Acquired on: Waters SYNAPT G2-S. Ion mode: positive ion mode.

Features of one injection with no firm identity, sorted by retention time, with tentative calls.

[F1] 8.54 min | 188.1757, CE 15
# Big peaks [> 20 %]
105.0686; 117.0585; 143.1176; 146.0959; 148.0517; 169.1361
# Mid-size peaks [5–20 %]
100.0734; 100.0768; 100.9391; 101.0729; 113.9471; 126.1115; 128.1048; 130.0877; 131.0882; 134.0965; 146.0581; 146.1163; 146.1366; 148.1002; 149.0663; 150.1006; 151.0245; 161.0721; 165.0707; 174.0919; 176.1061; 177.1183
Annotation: Ion formula probably C9H22N3O+. This scan alone may not settle the call. Much of the strong signal is not assigned to this ion. The spectrum may be mixed.

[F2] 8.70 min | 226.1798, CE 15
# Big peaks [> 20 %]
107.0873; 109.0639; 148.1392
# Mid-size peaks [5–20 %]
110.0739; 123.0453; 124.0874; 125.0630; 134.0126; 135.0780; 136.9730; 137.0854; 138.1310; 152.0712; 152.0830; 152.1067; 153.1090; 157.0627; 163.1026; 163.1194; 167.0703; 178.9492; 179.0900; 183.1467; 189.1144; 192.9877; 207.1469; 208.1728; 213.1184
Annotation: Ion formula probably C13H24NO2+. Much of the strong signal is not assigned to this ion. The spectrum may be mixed.

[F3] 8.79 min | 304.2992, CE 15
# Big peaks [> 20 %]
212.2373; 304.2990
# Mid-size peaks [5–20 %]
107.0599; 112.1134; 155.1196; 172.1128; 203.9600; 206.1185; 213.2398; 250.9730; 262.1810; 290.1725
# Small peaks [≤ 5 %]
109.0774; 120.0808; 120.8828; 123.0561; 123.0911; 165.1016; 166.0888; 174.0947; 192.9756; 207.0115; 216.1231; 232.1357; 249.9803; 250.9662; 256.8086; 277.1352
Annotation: Tentatively Benzododecinium, CCCCCCCCCCCC[N+](C)(C)Cc1ccccc1 or a related isomer (C21H38N, [M]+). Likely class: Benzene and substituted derivatives.
Candidates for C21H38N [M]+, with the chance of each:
  Benzododecinium, CCCCCCCCCCCC[N+](C)(C)Cc1ccccc1: 56%
  other: 44%
Annotated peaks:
  120.0808 C8H10N+
  212.2373 C14H30N+ loss of C7H8
  304.2990 precursor

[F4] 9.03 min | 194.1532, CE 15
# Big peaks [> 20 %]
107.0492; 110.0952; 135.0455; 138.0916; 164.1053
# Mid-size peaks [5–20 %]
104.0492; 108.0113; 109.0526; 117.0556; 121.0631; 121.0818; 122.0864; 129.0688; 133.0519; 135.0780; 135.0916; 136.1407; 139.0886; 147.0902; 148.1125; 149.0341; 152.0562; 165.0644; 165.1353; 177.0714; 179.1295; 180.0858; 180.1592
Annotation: Ion formula probably C12H20NO+. The spectrum may be mixed.

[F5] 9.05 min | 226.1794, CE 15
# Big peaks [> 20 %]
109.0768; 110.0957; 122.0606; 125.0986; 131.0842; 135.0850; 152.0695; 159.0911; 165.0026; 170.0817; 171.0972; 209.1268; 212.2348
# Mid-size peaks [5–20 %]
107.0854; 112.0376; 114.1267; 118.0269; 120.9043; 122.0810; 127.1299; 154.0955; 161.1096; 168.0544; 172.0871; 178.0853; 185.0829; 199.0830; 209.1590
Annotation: Ion formula probably C13H24NO2+. Much of the strong signal is not assigned to this ion. The spectrum may be mixed.

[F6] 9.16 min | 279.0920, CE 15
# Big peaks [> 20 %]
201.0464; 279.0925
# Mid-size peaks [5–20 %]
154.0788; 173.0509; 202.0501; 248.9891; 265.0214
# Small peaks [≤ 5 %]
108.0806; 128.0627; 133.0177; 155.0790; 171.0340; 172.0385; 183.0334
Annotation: [M+H]+ of C18H15OP: Triphenylphosphine oxide, O=P(c1ccccc1)(c1ccccc1)c1ccccc1. Likely class: Benzene and substituted derivatives. This scan alone may not settle the call.
Candidates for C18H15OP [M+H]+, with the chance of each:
  Triphenylphosphine oxide, O=P(c1ccccc1)(c1ccccc1)c1ccccc1: 93%
  other: 7%
Annotated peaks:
  201.0464 C12H10OP+ (*P(=O)(c1ccccc1)c1ccccc1)
  279.0925 precursor

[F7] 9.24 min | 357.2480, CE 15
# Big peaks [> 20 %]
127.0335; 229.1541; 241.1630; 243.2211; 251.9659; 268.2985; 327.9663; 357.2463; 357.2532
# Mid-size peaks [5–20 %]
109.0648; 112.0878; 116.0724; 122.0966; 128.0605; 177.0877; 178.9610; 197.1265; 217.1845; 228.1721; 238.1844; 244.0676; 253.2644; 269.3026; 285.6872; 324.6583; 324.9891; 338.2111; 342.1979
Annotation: Fragments with one fitting formula: 122.0966 C8H12N+, 109.0648 C7H9O+.

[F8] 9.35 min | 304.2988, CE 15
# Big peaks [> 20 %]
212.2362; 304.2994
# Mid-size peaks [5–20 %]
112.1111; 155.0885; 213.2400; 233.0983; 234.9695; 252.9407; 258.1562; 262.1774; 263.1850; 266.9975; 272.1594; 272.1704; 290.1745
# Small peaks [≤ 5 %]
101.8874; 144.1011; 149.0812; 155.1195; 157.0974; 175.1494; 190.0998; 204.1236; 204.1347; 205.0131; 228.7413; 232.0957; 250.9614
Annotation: Tentatively Benzododecinium, CCCCCCCCCCCC[N+](C)(C)Cc1ccccc1 or a related isomer (C21H38N, [M]+). Likely class: Benzene and substituted derivatives.
Candidates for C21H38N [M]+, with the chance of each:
  Benzododecinium, CCCCCCCCCCCC[N+](C)(C)Cc1ccccc1: 56%
  other: 44%
Annotated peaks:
  112.1111 C7H14N+
  212.2362 C14H30N+ loss of C7H8
  304.2994 precursor

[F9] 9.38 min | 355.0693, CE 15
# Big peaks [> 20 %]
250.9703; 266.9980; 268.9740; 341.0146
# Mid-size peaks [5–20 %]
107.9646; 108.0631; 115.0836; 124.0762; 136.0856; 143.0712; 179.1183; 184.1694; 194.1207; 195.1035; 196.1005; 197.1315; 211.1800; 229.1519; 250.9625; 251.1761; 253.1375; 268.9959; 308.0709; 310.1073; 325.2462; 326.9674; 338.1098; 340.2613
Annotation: Fragments with one fitting formula: 124.0762 C7H10NO+.

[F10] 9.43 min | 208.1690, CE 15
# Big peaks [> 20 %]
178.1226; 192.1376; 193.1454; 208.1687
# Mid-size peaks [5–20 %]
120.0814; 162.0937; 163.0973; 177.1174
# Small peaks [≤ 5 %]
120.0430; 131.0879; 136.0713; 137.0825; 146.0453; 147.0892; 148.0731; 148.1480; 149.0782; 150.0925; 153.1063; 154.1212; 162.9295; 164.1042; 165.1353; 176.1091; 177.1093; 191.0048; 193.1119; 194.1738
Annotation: Ion formula probably C13H22NO+. This scan alone may not settle the call.
Annotated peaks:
  120.0814 C8H10N+ loss of C5H12O
  178.1226 C11H16NO+ loss of C2H6
  192.1376 C12H18NO+ loss of CH4
  193.1454 C12H19NO+•
  208.1687 precursor

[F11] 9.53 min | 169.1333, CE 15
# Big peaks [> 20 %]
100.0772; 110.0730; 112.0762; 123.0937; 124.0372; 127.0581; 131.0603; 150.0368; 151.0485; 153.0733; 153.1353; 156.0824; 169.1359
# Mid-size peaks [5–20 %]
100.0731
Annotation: Fragments with one fitting formula: 112.0762 C6H10NO+.

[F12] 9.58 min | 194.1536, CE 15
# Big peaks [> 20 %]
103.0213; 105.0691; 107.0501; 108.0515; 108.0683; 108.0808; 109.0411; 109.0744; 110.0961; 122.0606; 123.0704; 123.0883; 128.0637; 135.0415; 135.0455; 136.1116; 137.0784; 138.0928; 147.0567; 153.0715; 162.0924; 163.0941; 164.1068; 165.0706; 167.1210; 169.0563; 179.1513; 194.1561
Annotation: Fragments with one fitting formula: 136.1116 C9H14N+, 122.0606 C7H8NO+, 110.0961 C7H12N+, 108.0808 C7H10N+, 105.0691 C8H9+. The spectrum may be mixed.

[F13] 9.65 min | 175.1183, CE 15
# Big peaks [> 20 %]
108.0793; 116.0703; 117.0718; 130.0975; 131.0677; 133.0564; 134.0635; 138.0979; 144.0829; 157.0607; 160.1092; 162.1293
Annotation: Tentatively Arginine, NC(N)=NCCCC(N)C(=O)O or a related isomer (C6H14N4O2, [M+H]+).

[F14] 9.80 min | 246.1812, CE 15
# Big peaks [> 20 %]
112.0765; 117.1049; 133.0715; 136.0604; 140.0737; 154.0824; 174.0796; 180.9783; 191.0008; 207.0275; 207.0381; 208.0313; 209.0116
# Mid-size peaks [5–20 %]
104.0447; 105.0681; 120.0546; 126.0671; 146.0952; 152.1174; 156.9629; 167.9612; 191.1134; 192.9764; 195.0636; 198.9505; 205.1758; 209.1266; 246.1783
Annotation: Unknown.

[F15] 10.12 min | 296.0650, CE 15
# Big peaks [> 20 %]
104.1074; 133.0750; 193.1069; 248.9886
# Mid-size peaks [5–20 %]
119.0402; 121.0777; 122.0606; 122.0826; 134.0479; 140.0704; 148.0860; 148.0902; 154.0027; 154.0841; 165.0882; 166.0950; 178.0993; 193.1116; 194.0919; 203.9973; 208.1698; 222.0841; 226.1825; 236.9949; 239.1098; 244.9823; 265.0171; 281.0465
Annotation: Composition C8H20KNO6P+; not identified further. Another ion of the same compound would help confirm this.

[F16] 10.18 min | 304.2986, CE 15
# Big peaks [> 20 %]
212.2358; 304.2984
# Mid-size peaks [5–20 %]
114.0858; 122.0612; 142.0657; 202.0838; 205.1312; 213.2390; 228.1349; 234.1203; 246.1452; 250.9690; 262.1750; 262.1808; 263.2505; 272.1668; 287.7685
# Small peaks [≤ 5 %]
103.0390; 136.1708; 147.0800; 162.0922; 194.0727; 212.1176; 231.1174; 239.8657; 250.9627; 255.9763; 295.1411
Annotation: Ion formula probably C21H38N+.

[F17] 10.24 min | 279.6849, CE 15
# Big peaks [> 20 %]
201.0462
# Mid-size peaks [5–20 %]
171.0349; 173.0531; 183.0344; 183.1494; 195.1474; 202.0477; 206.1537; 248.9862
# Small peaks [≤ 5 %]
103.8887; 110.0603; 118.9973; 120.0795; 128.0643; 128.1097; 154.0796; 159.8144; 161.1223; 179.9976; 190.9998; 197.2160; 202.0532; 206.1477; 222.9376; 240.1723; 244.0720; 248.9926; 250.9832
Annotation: Reads as multiply charged ion. Another ion of the same compound would help confirm this. The spectrum may be mixed.

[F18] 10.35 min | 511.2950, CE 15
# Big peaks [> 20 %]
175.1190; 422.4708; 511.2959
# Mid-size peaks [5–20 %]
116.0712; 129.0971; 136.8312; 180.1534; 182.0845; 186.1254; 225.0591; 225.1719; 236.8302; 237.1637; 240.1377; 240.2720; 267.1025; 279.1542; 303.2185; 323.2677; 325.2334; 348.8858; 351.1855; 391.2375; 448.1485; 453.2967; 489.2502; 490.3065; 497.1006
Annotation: Reads as multiply charged ion. Another ion of the same compound would help confirm this. The spectrum may be mixed.

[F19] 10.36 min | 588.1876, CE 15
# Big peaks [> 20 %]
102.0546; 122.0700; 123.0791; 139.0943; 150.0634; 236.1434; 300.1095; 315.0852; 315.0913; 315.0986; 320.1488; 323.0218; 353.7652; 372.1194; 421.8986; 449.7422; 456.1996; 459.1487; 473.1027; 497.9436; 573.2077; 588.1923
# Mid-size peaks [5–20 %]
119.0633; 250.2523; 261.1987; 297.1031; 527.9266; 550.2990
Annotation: Ion C22H34N7O8S2+, likely [M+H]+ of C22H33N7O8S2; structure open. This scan alone may not settle the call.
Candidates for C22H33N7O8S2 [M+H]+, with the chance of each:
  CC(=C(CCO)SSCC(NC(=O)CCC(N)C(=O)O)C(=O)NCC(=O)O)N(C=O)Cc1cnc(C)nc1N (in silico): 12%
  other: 88%
Annotated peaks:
  102.0546 C4H8NO2+
  119.0633 C4H11N2S+
  123.0791 C6H9N3+•
  261.1987 C13H29N2OS+
  459.1487 C17H27N6O5S2+
  588.1923 precursor
